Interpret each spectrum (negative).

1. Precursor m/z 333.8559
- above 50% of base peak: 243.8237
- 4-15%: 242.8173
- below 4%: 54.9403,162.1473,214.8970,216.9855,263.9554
Reads as inorganic or metal-containing ion. A better scan would help confirm this. Confidence 0.78. Observed at 32.4 min. Energy setting: 21.5.

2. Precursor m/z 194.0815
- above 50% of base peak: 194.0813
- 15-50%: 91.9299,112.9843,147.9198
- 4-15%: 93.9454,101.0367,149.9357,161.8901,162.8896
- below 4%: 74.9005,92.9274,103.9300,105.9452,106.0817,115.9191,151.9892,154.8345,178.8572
Reads as inorganic or metal-containing ion. Confidence 0.80. The spectrum may be mixed. Observed at 32.4 min. Energy setting: 21.5.

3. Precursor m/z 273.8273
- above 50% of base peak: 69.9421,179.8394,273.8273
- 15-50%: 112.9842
Reads as inorganic or metal-containing ion. Confidence 0.80. Observed at 32.4 min. Energy setting: 21.5.

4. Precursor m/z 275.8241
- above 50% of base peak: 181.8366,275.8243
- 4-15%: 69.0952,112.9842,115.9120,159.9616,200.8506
Reads as inorganic or metal-containing ion. A better scan would help confirm this. Confidence 0.78. Observed at 32.4 min. Energy setting: 21.5.

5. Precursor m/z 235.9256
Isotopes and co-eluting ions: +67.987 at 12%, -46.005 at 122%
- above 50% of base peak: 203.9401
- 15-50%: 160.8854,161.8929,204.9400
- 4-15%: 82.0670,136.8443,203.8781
Reads as inorganic or metal-containing ion. Confidence 0.80. Observed at 32.4 min. Energy setting: 21.5.

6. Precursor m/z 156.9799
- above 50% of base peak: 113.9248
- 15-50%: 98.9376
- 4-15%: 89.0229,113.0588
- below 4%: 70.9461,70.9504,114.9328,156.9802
Reads as inorganic or metal-containing ion. Confidence 0.80. Observed at 32.4 min. Energy setting: 21.5.

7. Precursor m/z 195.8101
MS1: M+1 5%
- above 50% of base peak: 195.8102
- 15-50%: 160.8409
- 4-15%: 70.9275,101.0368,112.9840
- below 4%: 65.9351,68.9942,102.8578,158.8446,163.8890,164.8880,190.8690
Reads as inorganic or metal-containing ion. Confidence 0.80. Observed at 32.4 min. Energy setting: 21.5.

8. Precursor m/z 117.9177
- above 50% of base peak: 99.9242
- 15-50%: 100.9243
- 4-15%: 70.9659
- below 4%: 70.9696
Reads as inorganic or metal-containing ion. A better scan would help confirm this. Confidence 0.78. The spectrum may be mixed. Observed at 32.4 min. Energy setting: 21.5.

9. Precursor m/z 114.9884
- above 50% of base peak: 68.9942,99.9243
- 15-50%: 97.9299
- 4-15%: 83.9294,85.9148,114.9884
Reads as inorganic or metal-containing ion. A better scan would help confirm this. Confidence 0.78. The spectrum may be mixed. Observed at 32.4 min. Energy setting: 21.5.

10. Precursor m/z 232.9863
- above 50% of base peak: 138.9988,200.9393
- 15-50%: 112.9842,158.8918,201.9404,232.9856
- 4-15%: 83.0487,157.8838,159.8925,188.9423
Reads as inorganic or metal-containing ion. A better scan would help confirm this. Confidence 0.78. The spectrum may be mixed. Observed at 32.4 min. Energy setting: 21.5.

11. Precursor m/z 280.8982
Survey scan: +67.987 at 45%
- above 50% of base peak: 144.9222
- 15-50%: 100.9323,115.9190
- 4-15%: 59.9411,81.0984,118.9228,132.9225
Reads as inorganic or metal-containing ion. Confidence 0.80. Observed at 32.4 min. Energy setting: 21.5.

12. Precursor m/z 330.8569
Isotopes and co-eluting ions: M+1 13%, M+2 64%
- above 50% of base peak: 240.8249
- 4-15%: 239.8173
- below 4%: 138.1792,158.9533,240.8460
Reads as inorganic or metal-containing ion. A better scan would help confirm this. Confidence 0.78. Observed at 32.4 min. Energy setting: 21.5.

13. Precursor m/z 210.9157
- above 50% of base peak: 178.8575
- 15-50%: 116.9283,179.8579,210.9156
Reads as inorganic or metal-containing ion. Confidence 0.80. The spectrum may be mixed. Observed at 32.4 min. Energy setting: 21.5.

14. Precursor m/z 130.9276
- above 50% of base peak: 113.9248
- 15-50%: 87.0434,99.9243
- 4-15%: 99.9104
Reads as inorganic or metal-containing ion. Confidence 0.80. The spectrum may be mixed. Observed at 32.4 min. Energy setting: 21.5.

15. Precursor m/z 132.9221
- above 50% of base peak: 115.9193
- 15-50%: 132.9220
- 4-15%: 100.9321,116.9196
Reads as inorganic or metal-containing ion. A better scan would help confirm this. Confidence 0.78. Observed at 32.5 min. Energy setting: 21.5.

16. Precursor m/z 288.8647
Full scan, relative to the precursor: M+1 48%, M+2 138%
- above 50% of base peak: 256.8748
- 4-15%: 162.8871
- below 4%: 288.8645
Reads as inorganic or metal-containing ion. Confidence 0.65. Observed at 32.5 min. Energy setting: 21.5.

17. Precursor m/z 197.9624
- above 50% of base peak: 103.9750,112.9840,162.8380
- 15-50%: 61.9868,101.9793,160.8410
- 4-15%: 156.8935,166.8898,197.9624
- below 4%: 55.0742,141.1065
Reads as inorganic or metal-containing ion. Confidence 0.80. The spectrum may be mixed. Observed at 32.5 min. Energy setting: 21.5.

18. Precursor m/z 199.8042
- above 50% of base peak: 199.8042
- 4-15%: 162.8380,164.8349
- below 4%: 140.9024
Reads as inorganic or metal-containing ion. A better scan would help confirm this. Confidence 0.78. Observed at 32.5 min. Energy setting: 21.5.

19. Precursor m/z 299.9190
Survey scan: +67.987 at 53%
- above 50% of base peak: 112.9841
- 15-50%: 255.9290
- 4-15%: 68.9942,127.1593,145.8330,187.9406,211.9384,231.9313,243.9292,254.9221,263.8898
Reads as inorganic or metal-containing ion. Confidence 0.80. Observed at 32.5 min. Energy setting: 21.5.

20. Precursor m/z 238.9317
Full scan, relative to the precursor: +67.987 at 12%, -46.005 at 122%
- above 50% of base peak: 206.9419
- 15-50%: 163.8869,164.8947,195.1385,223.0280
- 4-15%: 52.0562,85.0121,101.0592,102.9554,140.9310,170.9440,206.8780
Reads as inorganic or metal-containing ion. Confidence 0.80. Observed at 32.5 min. Energy setting: 21.5.

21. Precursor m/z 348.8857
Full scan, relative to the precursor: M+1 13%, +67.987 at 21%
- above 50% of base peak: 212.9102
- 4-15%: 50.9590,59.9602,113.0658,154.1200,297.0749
Reads as inorganic or metal-containing ion. Confidence 0.65. Observed at 32.5 min. Energy setting: 21.5.

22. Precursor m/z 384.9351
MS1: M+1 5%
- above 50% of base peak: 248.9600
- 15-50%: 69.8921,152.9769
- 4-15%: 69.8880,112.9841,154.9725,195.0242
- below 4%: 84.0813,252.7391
Reads as inorganic or metal-containing ion. Confidence 0.80. Observed at 32.5 min. Energy setting: 21.5.

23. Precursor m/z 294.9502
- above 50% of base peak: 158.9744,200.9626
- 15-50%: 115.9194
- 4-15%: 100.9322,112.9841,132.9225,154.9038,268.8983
Reads as inorganic or metal-containing ion. Confidence 0.80. Observed at 32.5 min. Energy setting: 21.5.

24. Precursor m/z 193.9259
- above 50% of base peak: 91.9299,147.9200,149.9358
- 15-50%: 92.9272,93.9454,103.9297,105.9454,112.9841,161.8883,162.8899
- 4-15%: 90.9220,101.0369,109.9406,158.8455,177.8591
Reads as inorganic or metal-containing ion. Confidence 0.80. The spectrum may be mixed. Observed at 32.5 min. Energy setting: 21.5.

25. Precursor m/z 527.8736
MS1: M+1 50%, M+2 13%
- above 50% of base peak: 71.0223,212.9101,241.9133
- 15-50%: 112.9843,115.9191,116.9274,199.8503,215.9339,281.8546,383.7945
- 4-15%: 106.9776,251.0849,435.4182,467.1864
Reads as inorganic or metal-containing ion. Confidence 0.80. Observed at 32.5 min. Energy setting: 21.5.

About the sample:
Species: Solanum lycopersicum
Acquired on: Thermo Q Exactive Plus Orbitrap
Preparation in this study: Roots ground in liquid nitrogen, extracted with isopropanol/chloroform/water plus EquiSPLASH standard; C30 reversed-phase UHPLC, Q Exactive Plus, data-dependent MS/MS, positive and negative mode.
Material: roots
Strain: Moneymaker
Method: C30 reversed phase, negative mode
Extract: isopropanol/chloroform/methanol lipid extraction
Treatment: control (no waterlogging)
Title: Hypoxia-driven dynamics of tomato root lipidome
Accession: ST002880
